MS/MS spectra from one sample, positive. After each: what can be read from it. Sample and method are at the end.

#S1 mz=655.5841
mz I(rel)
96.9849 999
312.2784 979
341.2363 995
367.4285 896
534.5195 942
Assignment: Ion formula C38H80NaO6+; adduct and structure open. Another ion of the same compound would help confirm this. Elutes at 5.6 min. Energy setting: 21.

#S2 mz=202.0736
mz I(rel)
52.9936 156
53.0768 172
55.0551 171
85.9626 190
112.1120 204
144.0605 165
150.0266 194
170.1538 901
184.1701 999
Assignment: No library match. No confident formula. Elutes at 5.7 min. Energy setting: 21.

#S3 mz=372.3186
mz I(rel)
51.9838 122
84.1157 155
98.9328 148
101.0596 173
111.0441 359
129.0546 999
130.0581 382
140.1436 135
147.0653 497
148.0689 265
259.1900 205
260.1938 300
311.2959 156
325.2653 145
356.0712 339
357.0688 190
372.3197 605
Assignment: Ion formula C22H43O4+; adduct and structure open. What was isolated is the M+1 isotope of that ion. Elutes at 5.7 min. Energy setting: 21.

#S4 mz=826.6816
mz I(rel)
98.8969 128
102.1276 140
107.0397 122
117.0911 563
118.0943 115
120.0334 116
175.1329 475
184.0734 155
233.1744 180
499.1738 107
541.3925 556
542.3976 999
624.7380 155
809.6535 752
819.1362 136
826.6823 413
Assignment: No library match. No confident formula. Mass differences fit NH3 to 809.6535. Elutes at 5.7 min. Energy setting: 21.

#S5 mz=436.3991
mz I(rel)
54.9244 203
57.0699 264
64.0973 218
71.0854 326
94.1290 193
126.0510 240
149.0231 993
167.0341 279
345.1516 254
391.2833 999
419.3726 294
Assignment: Ion formula probably C24H54NO5+. Another ion of the same compound would help confirm this. Elutes at 5.8 min. Energy setting: 21.

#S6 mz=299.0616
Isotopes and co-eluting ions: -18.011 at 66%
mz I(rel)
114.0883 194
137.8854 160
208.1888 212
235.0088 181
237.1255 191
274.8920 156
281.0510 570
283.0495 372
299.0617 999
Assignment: Ion formula probably C9H15O11+. May be an in-source fragment. Elutes at 5.9 min. Energy setting: 21.

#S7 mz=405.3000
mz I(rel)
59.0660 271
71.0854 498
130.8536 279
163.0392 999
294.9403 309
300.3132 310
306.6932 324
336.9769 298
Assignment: Ion formula probably C25H41O4+. Elutes at 5.9 min. Energy setting: 21.

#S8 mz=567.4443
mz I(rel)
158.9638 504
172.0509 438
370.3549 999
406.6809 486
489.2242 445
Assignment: Ion formula probably C33H60NO6+. What was isolated is the M+1 isotope of that ion. Elutes at 6.0 min. Energy setting: 21.

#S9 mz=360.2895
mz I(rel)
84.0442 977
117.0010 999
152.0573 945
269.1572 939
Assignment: Ion formula C23H38NO2+; adduct and structure open. Another ion of the same compound would help confirm this. Elutes at 6.0 min. Energy setting: 21.

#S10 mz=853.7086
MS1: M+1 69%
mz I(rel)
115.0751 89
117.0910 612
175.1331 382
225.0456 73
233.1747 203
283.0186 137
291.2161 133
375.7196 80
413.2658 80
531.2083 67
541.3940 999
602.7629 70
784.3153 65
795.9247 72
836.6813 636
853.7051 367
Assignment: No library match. No confident formula. Mass differences fit NH3 to 836.6813. Elutes at 6.0 min. Energy setting: 21.

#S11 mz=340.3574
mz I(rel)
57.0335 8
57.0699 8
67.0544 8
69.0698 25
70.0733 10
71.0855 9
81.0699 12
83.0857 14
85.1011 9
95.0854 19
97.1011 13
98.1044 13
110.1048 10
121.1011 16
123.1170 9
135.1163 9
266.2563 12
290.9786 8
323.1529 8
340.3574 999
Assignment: Ion formula probably C22H46NO+. Confidence 0.61. The spectrum may be mixed. Elutes at 6.5 min. Energy setting: 21.
Annotated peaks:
- m/z 57.0335 C3H5O+
- m/z 57.0699 C4H9+
- m/z 67.0544 C5H7+
- m/z 69.0698 C5H9+
- m/z 71.0855 C5H11+
- m/z 81.0699 C6H9+
- m/z 83.0857 C6H11+
- m/z 85.1011 C6H13+
- m/z 95.0854 C7H11+
- m/z 97.1011 C7H13+
- m/z 121.1011 C9H13+
- m/z 123.1170 C9H15+
- m/z 135.1163 C10H15+
- m/z 340.3574 precursor

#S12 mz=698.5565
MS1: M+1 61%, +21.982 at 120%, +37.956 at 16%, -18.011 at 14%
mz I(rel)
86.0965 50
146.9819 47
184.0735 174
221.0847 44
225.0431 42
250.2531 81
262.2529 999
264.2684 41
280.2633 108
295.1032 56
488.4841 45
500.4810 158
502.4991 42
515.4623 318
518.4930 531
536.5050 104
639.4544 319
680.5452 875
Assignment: Tentatively the lipid HexCer 34:2;O2 (C40H75NO8, [M+H]+). Confidence 0.50. Elutes at 6.5 min. Energy setting: 21.
Annotated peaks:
- m/z 86.0965 C5H12N+
- m/z 184.0735 C9H12O4+•
- m/z 250.2531 C17H32N+
- m/z 262.2529 C18H32N+
- m/z 264.2684 C18H34N+
- m/z 280.2633 C18H34NO+
- m/z 500.4810 C34H62NO+
- m/z 502.4991 C34H64NO+
- m/z 518.4930 C34H64NO2+
- m/z 536.5050 C34H66NO3+
- m/z 680.5452 C40H74NO7+ loss of H2O

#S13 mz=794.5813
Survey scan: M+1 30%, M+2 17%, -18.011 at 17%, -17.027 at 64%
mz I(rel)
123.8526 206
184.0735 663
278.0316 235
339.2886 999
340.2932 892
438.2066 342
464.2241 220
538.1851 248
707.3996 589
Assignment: Ion formula probably C42H83NO10P+. What was isolated is the M+2 isotope of that ion. Elutes at 6.5 min. Energy setting: 21.

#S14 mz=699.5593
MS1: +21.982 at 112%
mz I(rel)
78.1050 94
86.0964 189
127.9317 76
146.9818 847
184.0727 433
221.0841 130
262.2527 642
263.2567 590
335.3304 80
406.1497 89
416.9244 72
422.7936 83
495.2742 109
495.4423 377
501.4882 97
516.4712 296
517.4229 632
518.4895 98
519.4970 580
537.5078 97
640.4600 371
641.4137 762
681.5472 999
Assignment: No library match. No confident formula. Mass differences fit H2O to 681.5472, C6H12O6 to 519.4970. Elutes at 6.5 min. Energy setting: 21.

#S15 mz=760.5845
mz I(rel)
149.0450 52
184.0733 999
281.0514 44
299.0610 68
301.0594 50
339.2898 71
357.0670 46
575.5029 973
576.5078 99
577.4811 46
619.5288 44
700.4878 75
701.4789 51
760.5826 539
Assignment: C42H83NO8P+; most likely C42H82NO8P as [M+H]+. No structure assigned. Class: Glycerophospholipids. Confidence 0.82. The spectrum may be mixed. Elutes at 6.5 min. Energy setting: 21.
Annotated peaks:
- m/z 149.0450 C5H9O5+
- m/z 184.0733 C5H15NO4P+
- m/z 339.2898 C21H39O3+
- m/z 575.5029 C37H67O4+
- m/z 577.4811 C36H65O5+
- m/z 619.5288 C39H71O5+
- m/z 760.5826 precursor

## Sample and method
Sample origin: Homo sapiens; human cytomegalovirus
Acquired on: Thermo Orbitrap Exploris 240
Method: positive mode, reversed phase C18
Time: 72 hours post infection
Material: cultured primary fibroblast cells
Treatment: HCMV infection with vehicle (water)
Strain: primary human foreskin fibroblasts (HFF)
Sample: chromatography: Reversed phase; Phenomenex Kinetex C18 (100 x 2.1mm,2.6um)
Data set: Measuring PC lipids in HCMV infected fibroblasts treated with phosphonoacetic acid (PAA).
